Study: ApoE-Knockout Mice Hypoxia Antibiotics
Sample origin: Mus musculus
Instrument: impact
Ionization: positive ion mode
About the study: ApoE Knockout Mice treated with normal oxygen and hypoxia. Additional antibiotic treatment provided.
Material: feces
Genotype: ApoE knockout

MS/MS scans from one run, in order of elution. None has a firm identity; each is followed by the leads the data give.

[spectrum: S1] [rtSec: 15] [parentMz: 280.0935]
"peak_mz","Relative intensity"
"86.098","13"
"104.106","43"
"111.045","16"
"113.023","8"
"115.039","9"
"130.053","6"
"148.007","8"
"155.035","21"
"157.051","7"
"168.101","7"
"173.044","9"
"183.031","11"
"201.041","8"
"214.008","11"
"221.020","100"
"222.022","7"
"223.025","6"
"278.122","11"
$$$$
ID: Tentatively Glycero-3-phosphocholine, C[N+](C)(C)CCOP(=O)([O-])OCC(O)CO (C8H20NO6P, [M+Na]+). This scan alone may not settle the call.
Structure candidates for C8H20NO6P [M+Na]+, most likely first: Glycero-3-phosphocholine, C[N+](C)(C)CCOP(=O)([O-])OCC(O)CO (53%); beta-glycerylphosphocholine, C[N+](C)(C)CCOP(=O)([O-])OC(CO)CO (12%); not listed (35%)
Peaks: 104.106: C5H14NO+; 111.045: C6H7O2+; 113.023: C5H5O3+; 115.039: C5H7O3+; 168.101: C7H15NNaO2+; 221.020: C5H11NaO6P+ (C3H9N lost)

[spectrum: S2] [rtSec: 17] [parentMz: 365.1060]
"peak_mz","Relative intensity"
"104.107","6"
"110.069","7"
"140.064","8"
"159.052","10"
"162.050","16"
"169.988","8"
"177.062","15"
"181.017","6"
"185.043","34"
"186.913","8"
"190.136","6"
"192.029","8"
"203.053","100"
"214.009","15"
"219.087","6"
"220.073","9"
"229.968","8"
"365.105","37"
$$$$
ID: Ion formula probably C12H22NaO11+.
Peaks: 185.043: C6H10NaO5+; 203.053: C6H12NaO6+; 219.087: C9H15O6+; 365.105: precursor

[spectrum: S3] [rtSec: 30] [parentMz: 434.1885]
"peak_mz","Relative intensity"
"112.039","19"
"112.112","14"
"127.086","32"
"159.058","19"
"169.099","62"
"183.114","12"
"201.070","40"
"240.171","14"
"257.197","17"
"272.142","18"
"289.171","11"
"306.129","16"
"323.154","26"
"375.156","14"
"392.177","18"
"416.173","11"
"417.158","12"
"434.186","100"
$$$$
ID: Likely formula C17H31N5O4S2 ([M+H]+, ion C17H32N5O4S2+). This scan alone may not settle the call.
Peaks: 112.039: C5H6NO2+; 112.112: C7H14N+; 127.086: C6H11N2O+; 159.058: C6H11N2OS+; 240.171: C12H22N3O2+; 257.197: C12H25N4O2+; 272.142: C12H22N3O2S+; 323.154: C15H23N4O2S+; 392.177: C15H30N5O3S2+ (C2H2O lost); 434.186: precursor

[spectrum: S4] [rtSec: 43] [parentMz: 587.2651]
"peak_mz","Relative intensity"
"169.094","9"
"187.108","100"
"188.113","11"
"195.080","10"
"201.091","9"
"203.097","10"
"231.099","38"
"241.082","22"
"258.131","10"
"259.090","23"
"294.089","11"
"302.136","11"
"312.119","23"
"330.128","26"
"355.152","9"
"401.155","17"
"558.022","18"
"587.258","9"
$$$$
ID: Likely formula C24H38N6O11 ([M+H]+, ion C24H39N6O11+). This scan alone may not settle the call.
Structure candidates for C24H38N6O11 [M+H]+, most likely first: CC(NC(=O)C1CCCN1C(=O)C(C)NC(=O)C(C)NC(=O)C(CCC(=O)O)NC(=O)C(N)CCC(=O)O)C(=O)O (in silico) (16%); not listed (84%)
Peaks: 187.108: C8H15N2O3+; 195.080: C14H11O+; 201.091: C13H13O2+; 241.082: C10H13N2O5+; 258.131: C7H20N3O7+; 312.119: C13H18N3O6+; 355.152: C16H23N2O7+; 401.155: C17H25N2O9+

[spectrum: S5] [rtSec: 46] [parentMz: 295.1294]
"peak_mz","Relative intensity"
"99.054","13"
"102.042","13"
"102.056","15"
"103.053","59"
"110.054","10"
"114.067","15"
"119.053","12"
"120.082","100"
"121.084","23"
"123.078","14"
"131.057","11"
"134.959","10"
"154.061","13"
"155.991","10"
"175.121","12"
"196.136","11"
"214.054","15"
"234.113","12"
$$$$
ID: Ion formula probably C14H19N2O5+.

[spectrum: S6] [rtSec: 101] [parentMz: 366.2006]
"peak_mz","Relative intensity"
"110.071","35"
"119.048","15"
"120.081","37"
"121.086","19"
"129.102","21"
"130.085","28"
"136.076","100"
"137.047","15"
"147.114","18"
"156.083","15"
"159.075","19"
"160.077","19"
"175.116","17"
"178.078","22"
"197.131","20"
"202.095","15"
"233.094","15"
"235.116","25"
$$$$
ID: Likely formula C18H27N3O5 ([M+H]+, ion C18H28N3O5+). This scan alone may not settle the call.
Structure candidates for C18H27N3O5 [M+H]+, most likely first: Tyr-Ala-Leu, CC(C)CC(NC(=O)C(C)NC(=O)C(N)Cc1ccc(O)cc1)C(=O)O (13%); Tyr-Ile-Ala, CCC(C)C(NC(=O)C(N)Cc1ccc(O)cc1)C(=O)NC(C)C(=O)O (6%); Ile-Tyr-Ala, CCC(C)C(N)C(=O)NC(Cc1ccc(O)cc1)C(=O)NC(C)C(=O)O (4%); Leu-Tyr-Ala, CC(C)CC(N)C(=O)NC(Cc1ccc(O)cc1)C(=O)NC(C)C(=O)O (4%); Tyr-Ala-Ile, CCC(C)C(NC(=O)C(C)NC(=O)C(N)Cc1ccc(O)cc1)C(=O)O (3%); not listed (70%)
Peaks: 110.071: C5H8N3+; 119.048: C6H5N3+•; 120.081: C8H10N+; 121.086: C5H13O3+; 129.102: C6H13N2O+; 136.076: C8H10NO+; 137.047: C7H7NO2+•; 147.114: C6H15N2O2+; 160.077: C10H10NO+; 178.078: C14H10+•; 233.094: C15H11N3+•

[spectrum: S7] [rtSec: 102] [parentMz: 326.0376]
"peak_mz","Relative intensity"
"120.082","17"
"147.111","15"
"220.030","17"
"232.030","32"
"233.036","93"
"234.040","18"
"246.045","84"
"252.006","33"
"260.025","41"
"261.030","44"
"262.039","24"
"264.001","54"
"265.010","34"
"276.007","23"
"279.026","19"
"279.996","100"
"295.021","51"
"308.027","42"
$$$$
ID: [M+H]+ of C11H11N5O3S2, probably Urothion, CSc1c(C(O)CO)sc2nc3nc(N)[nH]c(=O)c3nc12.
Structure candidates for C11H11N5O3S2 [M+H]+, most likely first: Urothion, CSc1c(C(O)CO)sc2nc3nc(N)[nH]c(=O)c3nc12 (76%); not listed (24%)
Peaks: 120.082: C8H10N+; 220.030: C8H6N5OS+; 233.036: C9H7N5OS+•; 246.045: C10H8N5OS+ (CH4O2S lost); 260.025: C10H6N5O2S+ (CH6OS lost); 261.030: C10H7N5O2S+•; 262.039: C10H8N5O2S+ (CH4OS lost); 264.001: C9H6N5OS2+ (C2H6O2 lost); 279.026: C10H9N5OS2+•; 279.996: C9H6N5O2S2+ (C2H6O lost); 308.027: C11H10N5O2S2+ (H2O lost)

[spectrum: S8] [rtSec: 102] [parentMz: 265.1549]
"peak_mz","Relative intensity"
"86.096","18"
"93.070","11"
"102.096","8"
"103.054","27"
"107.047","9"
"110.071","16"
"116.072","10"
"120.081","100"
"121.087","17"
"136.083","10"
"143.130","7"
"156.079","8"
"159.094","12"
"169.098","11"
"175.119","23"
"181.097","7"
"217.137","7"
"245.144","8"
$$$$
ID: [M+H]+ of C14H20N2O3; a weak lead is Phenylalanylvaline, CC(C)C(NC(=O)C(N)Cc1ccccc1)C(=O)O or something close to it. Likely class: Carboxylic acids and derivatives.
Peaks: 86.096: C5H12N+; 93.070: C7H9+; 103.054: C8H7+; 116.072: C5H10NO2+; 120.081: C8H10N+; 169.098: C8H13N2O2+ (C6H8O lost); 181.097: C9H13N2O2+ (C5H8O lost)

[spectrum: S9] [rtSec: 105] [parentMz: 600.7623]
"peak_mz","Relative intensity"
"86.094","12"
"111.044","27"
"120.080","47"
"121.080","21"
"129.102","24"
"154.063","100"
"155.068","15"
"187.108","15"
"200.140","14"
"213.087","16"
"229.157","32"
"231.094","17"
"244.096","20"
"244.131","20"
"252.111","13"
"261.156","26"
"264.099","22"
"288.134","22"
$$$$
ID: By mass alone: 120.080 C8H10N+. Commonly read as 120.080 (phenylalanine immonium), though other structures fit. Formula: undetermined. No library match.

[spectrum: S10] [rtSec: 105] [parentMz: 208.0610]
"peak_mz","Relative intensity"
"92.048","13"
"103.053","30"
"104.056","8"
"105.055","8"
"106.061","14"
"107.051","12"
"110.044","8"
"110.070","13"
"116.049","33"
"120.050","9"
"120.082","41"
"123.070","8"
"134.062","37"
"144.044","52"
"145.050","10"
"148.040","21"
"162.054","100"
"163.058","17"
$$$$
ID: Ion formula C10H10NO4+; adduct and structure open. This scan alone may not settle the call.
Peaks: 103.053: C8H7+; 116.049: C8H6N+ (C2H4O4 lost); 120.082: C8H10N+ (C2O4 lost); 144.044: C9H6NO+ (CH2O2 + H2O lost); 148.040: C8H6NO2+ (C2H4O2 lost); 162.054: C9H8NO2+ (CH2O2 lost)

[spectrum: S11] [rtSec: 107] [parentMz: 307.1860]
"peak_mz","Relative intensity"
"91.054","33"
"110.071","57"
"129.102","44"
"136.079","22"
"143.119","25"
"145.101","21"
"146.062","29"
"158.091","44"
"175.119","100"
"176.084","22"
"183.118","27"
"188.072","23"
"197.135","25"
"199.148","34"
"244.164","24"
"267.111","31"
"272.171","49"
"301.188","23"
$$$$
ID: By mass alone: 110.071 C5H8N3+, 91.054 C7H7+. Commonly read as 110.071 (histidine immonium), 91.054 (benzyl or tropylium), though other structures fit. Formula: undetermined. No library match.

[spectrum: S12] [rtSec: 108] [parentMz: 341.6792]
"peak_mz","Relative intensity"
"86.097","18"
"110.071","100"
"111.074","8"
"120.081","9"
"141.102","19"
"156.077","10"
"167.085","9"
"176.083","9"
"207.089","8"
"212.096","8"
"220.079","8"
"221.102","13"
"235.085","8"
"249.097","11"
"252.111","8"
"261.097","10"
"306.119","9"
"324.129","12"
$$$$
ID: By mass alone: 120.081 C8H10N+, 110.071 C5H8N3+, 86.097 C5H12N+. Commonly read as 110.071 (histidine immonium), 86.097 (leucine or isoleucine immonium), though other structures fit. Formula: undetermined. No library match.

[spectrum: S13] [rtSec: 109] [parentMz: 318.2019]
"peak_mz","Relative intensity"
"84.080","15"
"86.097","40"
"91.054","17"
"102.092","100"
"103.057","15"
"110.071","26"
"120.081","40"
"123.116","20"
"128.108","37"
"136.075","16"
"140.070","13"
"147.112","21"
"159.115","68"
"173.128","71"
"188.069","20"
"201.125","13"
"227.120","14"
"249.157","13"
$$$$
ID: Ion formula probably C14H28N3O5+. This scan alone may not settle the call.
Structure candidates for C14H27N3O5 [M+H]+, most likely first: Ser-Ile-Val, CCC(C)C(NC(=O)C(N)CO)C(=O)NC(C(=O)O)C(C)C (15%); Ser-Leu-Val, CC(C)CC(NC(=O)C(N)CO)C(=O)NC(C(=O)O)C(C)C (11%); Leu-Ser-Val, CC(C)CC(N)C(=O)NC(CO)C(=O)NC(C(=O)O)C(C)C (7%); Ile-Ser-Val, CCC(C)C(N)C(=O)NC(CO)C(=O)NC(C(=O)O)C(C)C (5%); not listed (62%)
Peaks: 84.080: C5H10N+; 86.097: C5H12N+; 91.054: C7H7+; 102.092: C5H12NO+; 110.071: C5H8N3+; 120.081: C8H10N+; 128.108: C7H14NO+; 136.075: C8H10NO+; 140.070: C7H10NO2+; 147.112: C6H15N2O2+; 173.128: C8H17N2O2+; 201.125: C12H15N3+•

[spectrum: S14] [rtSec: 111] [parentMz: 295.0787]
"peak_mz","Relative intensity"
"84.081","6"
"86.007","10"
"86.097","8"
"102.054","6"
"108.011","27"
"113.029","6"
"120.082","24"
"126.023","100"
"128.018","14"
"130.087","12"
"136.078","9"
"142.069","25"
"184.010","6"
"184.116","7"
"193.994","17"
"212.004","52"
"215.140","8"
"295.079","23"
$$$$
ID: Likely formula C10H18N2O4S2 ([M+H]+, ion C10H19N2O4S2+).
Structure candidates for C10H18N2O4S2 [M+H]+, most likely first: CCC(C)C1=NC(C(=O)NCCS(=O)(=O)O)CS1 (48%); not listed (52%)
Peaks: 84.081: C5H10N+; 86.007: C3H4NS+; 86.097: C5H12N+; 108.011: C2H6NO2S+; 120.082: C8H10N+; 126.023: C2H8NO3S+; 130.087: C6H12NO2+; 136.078: C5H14NOS+; 142.069: C7H12NS+; 184.010: C4H10NO3S2+; 193.994: C5H8NO3S2+; 212.004: C5H10NO4S2+ (C5H9N lost); 215.140: C10H19N2O3+ (OS2 lost); 295.079: precursor

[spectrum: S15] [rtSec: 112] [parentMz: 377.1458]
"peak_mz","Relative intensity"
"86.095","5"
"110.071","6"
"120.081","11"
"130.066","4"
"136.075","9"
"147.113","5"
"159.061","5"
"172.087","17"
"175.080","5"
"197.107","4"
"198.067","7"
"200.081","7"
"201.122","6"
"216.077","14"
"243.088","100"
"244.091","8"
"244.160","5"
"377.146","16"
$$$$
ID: [M+H]+ of C17H20N4O6, probably Riboflavin, Cc1cc2nc3c(=O)[nH]c(=O)nc-3n(CC(O)C(O)C(O)CO)c2cc1C.
Structure candidates for C17H20N4O6 [M+H]+, most likely first: Riboflavin, Cc1cc2nc3c(=O)[nH]c(=O)nc-3n(CC(O)C(O)C(O)CO)c2cc1C (87%); not listed (13%)
Peaks: 110.071: C5H8N3+; 120.081: C8H10N+; 130.066: C9H8N+; 136.075: C8H10NO+; 147.113: C6H15N2O2+; 172.087: C10H10N3+; 197.107: C13H13N2+; 198.067: C11H8N3O+; 200.081: C11H10N3O+; 216.077: C11H10N3O2+; 377.146: precursor

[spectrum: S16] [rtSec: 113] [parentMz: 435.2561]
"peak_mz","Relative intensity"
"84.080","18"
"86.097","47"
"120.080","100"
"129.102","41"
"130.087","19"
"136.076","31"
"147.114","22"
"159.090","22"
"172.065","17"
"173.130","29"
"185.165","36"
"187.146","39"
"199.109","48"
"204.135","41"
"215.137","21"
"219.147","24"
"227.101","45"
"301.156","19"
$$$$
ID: By mass alone: 136.076 C8H10NO+, 130.087 C6H12NO2+, 120.080 C8H10N+, 86.097 C5H12N+, 84.080 C5H10N+. Commonly read as 136.076 (tyrosine immonium), 120.080 (phenylalanine immonium), 86.097 (leucine or isoleucine immonium), though other structures fit. Formula: undetermined. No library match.

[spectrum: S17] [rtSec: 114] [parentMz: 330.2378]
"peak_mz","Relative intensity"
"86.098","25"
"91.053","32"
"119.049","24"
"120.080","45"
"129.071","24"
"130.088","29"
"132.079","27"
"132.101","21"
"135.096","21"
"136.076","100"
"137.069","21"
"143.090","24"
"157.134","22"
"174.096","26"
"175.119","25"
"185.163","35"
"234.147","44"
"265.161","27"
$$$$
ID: Ion formula probably C16H32N3O4+. The call may need more than this one scan.

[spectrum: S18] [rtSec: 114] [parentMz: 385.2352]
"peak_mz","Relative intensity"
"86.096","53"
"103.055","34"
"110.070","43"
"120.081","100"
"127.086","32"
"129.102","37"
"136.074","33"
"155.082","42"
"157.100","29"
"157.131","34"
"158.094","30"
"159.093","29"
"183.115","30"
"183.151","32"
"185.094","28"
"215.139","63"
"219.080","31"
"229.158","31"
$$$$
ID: Ion formula probably C19H33N2O6+. The call may need more than this one scan.

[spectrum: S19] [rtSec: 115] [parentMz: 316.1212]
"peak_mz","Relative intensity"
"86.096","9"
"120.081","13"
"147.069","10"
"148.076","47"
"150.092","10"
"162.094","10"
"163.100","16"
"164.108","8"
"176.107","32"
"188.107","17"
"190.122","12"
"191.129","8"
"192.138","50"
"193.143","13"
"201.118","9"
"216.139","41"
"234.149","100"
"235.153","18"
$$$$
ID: By mass alone: 164.108 C10H14NO+, 150.092 C9H12NO+, 120.081 C8H10N+, 86.096 C5H12N+. Ranked ion formulas (unconfirmed): C14H22NO5S+ 0.37. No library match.

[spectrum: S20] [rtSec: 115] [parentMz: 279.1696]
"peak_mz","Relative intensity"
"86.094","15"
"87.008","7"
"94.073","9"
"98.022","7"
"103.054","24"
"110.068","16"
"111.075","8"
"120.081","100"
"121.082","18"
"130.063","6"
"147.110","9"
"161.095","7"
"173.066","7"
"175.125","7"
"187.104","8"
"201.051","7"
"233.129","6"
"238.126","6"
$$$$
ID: [M+H]+ of C15H22N2O3; a weak lead is Phenylalanylisoleucine, CCC(C)C(NC(=O)C(N)Cc1ccccc1)C(=O)O or something close to it.
Peaks: 87.008: C3H3O3+; 103.054: C8H7+; 120.081: C8H10N+; 161.095: C11H13O+; 233.129: C13H17N2O2+ (C2H6O lost)

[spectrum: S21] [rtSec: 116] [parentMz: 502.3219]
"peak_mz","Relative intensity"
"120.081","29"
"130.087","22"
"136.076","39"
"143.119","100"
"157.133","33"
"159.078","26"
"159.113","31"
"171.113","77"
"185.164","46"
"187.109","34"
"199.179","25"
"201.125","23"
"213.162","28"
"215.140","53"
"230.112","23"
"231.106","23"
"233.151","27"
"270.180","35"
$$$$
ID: Ion formula probably C23H44N5O7+. This scan alone may not settle the call.
Peaks: 120.081: C8H10N+; 130.087: C6H12NO2+; 136.076: C8H10NO+; 143.119: C7H15N2O+; 159.113: C7H15N2O2+; 171.113: C8H15N2O2+; 187.109: C8H15N2O3+; 201.125: C9H17N2O3+; 215.140: C10H19N2O3+; 233.151: C10H21N2O4+; 270.180: C13H24N3O3+

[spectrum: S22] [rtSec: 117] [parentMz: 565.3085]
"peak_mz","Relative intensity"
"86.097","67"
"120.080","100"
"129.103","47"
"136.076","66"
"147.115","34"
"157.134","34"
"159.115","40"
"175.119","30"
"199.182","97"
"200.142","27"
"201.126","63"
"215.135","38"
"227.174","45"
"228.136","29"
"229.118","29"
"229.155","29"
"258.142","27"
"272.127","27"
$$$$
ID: By mass alone: 136.076 C8H10NO+, 129.103 C6H13N2O+, 120.080 C8H10N+, 86.097 C5H12N+. Commonly read as 136.076 (tyrosine immonium), 120.080 (phenylalanine immonium), 86.097 (leucine or isoleucine immonium), though other structures fit. Formula: undetermined. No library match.

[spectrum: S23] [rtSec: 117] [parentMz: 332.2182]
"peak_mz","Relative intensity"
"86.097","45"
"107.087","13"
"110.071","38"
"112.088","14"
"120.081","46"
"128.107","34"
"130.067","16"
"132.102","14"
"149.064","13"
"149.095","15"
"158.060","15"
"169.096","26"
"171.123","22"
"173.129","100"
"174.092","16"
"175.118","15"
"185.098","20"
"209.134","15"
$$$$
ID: Ion formula probably C15H30N3O5+. This scan alone may not settle the call.
Structure candidates for C15H29N3O5 [M+H]+, most likely first: Ser-Leu-Leu, CC(C)CC(NC(=O)C(CC(C)C)NC(=O)C(N)CO)C(=O)O (8%); Thr-Val-Leu, CC(C)CC(NC(=O)C(NC(=O)C(N)C(C)O)C(C)C)C(=O)O (7%); Ser-Ile-Ile, CCC(C)C(NC(=O)C(NC(=O)C(N)CO)C(C)CC)C(=O)O (7%); Ser-Ile-Leu, CCC(C)C(NC(=O)C(N)CO)C(=O)NC(CC(C)C)C(=O)O (4%); Ser-Leu-Ile, CCC(C)C(NC(=O)C(CC(C)C)NC(=O)C(N)CO)C(=O)O (3%); not listed (71%)
Peaks: 86.097: C5H12N+; 110.071: C5H8N3+; 112.088: C5H10N3+; 120.081: C8H10N+; 128.107: C7H14NO+; 132.102: C6H14NO2+; 149.095: C8H11N3+•; 158.060: C10H8NO+; 169.096: C8H13N2O2+; 173.129: C8H17N2O2+; 174.092: C11H12NO+

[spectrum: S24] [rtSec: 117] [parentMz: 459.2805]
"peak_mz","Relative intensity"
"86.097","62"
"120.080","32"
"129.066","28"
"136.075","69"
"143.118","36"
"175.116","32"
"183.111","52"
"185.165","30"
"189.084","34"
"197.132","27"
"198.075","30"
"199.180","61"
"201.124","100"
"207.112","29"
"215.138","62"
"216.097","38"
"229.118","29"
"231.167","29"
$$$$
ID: Ion formula probably C21H39N4O7+. This scan alone may not settle the call.
Peaks: 86.097: C5H12N+; 120.080: C8H10N+; 129.066: C5H9N2O2+; 136.075: C8H10NO+; 143.118: C7H15N2O+; 185.165: C10H21N2O+; 197.132: C15H17+; 199.180: C11H23N2O+; 201.124: C9H17N2O3+; 207.112: C11H15N2O2+; 215.138: C10H19N2O3+; 229.118: C10H17N2O4+

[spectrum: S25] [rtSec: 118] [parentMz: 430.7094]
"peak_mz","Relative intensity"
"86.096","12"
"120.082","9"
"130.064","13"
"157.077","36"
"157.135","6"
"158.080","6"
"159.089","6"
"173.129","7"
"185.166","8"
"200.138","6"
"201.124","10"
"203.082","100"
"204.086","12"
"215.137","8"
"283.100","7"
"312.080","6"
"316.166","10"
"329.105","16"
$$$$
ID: By mass alone: 157.135 C8H17N2O+, 120.082 C8H10N+, 86.096 C5H12N+. Formula: undetermined. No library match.
